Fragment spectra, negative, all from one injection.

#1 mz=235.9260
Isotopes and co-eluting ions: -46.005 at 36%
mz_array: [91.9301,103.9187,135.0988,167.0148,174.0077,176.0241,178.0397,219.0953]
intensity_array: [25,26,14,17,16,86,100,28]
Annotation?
Reads as inorganic or metal-containing ion. A better scan would help confirm this. tR 838 s. Energy setting: 21.5.

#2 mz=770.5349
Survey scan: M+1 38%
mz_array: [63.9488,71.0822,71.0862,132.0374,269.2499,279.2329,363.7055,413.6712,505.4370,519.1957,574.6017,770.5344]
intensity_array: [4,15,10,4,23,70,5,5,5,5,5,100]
ann: [null,null,"C5H11-",null,null,"C18H31O2-",null,null,null,null,null,"C42H77NO9P- precursor"]
Annotation?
Likely formula C42H78NO9P ([M-H]-, ion C42H77NO9P-). A better scan would help confirm this. tR 838 s. Energy setting: 21.5.

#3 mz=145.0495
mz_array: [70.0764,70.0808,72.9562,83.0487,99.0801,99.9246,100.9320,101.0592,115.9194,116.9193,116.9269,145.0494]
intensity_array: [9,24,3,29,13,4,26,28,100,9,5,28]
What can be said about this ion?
Reads as inorganic or metal-containing ion. A better scan would help confirm this. The spectrum may be mixed. tR 838 s. Energy setting: 21.5.

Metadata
Organism or sample type: Solanum lycopersicum
MS platform: Thermo Q Exactive Plus Orbitrap
Treatment: control (no waterlogging)
Extract: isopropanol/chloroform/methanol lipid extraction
Material: roots
Strain: Moneymaker
Method: C30 reversed phase, negative mode
Title: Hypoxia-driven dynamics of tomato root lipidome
